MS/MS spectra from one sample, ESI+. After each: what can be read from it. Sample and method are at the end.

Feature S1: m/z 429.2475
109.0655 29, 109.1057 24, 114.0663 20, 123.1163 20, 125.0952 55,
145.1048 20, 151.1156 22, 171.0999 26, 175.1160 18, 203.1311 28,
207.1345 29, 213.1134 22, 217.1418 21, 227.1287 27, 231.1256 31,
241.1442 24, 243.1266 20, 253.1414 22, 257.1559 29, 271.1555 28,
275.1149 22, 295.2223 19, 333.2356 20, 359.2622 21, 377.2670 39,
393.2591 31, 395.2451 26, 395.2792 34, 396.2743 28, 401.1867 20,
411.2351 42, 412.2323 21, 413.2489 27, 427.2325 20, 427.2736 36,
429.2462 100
Neutral losses: H2O to 411.2351. Ion formula probably C22H37O8+. The call may need more than this one scan. tR 4.9 min.

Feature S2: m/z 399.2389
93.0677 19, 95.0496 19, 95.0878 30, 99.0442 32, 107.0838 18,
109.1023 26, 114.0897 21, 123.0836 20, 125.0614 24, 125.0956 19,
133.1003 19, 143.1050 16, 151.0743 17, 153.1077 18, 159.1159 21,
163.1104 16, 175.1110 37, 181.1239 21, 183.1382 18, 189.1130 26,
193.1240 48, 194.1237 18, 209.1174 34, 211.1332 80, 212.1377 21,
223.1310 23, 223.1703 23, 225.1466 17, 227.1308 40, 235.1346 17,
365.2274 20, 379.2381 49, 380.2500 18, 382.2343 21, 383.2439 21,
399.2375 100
Ion formula probably C21H35O7+. tR 4.9 min.

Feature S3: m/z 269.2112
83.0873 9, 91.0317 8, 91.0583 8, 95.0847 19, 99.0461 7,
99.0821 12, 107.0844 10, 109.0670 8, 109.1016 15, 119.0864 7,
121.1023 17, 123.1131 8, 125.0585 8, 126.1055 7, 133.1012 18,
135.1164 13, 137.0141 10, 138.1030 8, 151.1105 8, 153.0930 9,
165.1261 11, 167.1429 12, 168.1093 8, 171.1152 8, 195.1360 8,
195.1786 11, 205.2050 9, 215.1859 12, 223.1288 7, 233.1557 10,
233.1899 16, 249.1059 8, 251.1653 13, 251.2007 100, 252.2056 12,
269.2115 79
Neutral losses: H2O to 251.2007, 2 H2O to 233.1899. The ion is C16H29O3+. A better scan would help confirm this. tR 4.8 min.

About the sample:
Listed for the study as a whole: Homo sapiens, environmental samples
Instrument: maXis
Preparation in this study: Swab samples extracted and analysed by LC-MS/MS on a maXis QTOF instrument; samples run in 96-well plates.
Material: house floor surface
Study: Amazon skin and environmental samples
Keywords: Amazon, skin, environment
